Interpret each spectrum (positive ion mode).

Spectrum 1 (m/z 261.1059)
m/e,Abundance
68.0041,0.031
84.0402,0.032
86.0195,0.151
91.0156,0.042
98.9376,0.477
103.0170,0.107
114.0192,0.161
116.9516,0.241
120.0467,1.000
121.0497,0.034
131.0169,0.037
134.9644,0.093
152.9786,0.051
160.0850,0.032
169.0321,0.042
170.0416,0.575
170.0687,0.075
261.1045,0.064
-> Neutral losses: C3H9NO2 to 170.0416. No formula scored well. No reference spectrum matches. RT = 2.4 min

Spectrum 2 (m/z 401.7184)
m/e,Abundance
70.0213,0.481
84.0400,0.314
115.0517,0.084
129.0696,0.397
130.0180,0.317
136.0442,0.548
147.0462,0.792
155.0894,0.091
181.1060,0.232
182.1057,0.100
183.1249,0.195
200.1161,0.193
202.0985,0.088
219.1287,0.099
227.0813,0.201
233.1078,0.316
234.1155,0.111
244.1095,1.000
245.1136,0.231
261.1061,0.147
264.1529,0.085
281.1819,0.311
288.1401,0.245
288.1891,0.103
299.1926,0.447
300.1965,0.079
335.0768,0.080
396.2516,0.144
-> Fragments with one fitting formula: 129.0696 C10H9+. No formula scored well. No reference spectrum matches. RT = 2.4 min

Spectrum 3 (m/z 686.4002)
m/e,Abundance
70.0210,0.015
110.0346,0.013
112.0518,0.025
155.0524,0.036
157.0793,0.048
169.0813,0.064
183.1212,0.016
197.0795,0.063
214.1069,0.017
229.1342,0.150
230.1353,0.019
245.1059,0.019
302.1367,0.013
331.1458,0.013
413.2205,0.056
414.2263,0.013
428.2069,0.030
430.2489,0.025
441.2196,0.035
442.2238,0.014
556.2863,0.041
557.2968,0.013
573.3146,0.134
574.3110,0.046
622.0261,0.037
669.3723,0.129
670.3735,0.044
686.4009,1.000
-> Neutral losses: NH3 to 669.3723. Fragments with one fitting formula: 110.0346 C4H4N3O+. No formula scored well. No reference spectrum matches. RT = 3.0 min

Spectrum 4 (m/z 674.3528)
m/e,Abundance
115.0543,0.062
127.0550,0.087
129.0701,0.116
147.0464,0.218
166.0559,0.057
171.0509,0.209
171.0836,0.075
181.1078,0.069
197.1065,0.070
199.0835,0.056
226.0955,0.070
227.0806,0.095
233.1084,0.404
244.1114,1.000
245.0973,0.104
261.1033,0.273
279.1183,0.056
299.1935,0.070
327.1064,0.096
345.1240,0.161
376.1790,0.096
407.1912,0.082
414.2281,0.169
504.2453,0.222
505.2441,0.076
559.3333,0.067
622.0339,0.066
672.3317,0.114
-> Fragments with one fitting formula: 129.0701 C10H9+, 127.0550 C10H7+, 115.0543 C9H7+. No formula scored well. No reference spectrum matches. RT = 2.5 min

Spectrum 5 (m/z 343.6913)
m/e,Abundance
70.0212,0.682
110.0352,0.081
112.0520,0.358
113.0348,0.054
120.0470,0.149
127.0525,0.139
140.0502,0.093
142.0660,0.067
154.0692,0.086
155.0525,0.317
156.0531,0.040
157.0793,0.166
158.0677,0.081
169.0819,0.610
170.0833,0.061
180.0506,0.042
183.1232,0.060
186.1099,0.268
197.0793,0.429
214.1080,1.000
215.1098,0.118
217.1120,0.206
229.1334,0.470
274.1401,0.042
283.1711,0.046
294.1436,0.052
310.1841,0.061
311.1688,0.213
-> Fragments with one fitting formula: 140.0502 C10H6N+, 113.0348 C4H5N2O2+. No formula scored well. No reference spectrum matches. RT = 3.1 min

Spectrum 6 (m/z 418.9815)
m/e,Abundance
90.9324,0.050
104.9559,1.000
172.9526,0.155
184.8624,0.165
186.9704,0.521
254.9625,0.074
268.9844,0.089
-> Likely inorganic or metal-containing ion. Confidence 0.80. RT = 6.1 min

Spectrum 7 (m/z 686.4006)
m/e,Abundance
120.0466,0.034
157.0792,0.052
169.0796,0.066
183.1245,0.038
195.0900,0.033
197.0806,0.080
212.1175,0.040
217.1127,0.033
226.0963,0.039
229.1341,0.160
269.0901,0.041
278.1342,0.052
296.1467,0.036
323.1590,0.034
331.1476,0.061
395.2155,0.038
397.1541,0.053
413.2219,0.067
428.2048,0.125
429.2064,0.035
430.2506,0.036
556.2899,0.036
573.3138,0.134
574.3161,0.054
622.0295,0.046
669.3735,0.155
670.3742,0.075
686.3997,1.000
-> Neutral losses: NH3 to 669.3735. No formula scored well. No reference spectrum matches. RT = 3.1 min

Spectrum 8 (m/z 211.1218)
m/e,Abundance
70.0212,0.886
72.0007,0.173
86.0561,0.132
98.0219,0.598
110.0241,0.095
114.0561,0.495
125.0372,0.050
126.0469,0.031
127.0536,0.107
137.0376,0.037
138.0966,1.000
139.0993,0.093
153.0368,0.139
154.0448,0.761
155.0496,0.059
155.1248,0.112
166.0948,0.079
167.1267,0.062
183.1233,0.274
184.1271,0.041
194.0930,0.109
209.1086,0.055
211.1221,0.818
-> Fragments with one fitting formula: 127.0536 C10H7+. No formula scored well. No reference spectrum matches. RT = 2.7 min

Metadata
Organism or sample type: Paenibacillus
MS platform: impact HD
Preparation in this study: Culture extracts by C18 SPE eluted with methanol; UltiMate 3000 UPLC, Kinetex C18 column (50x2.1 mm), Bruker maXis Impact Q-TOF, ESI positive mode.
Material: bacterial culture extract
Treatment: coffee extract
Time: 96 h
Medium: BHI
Data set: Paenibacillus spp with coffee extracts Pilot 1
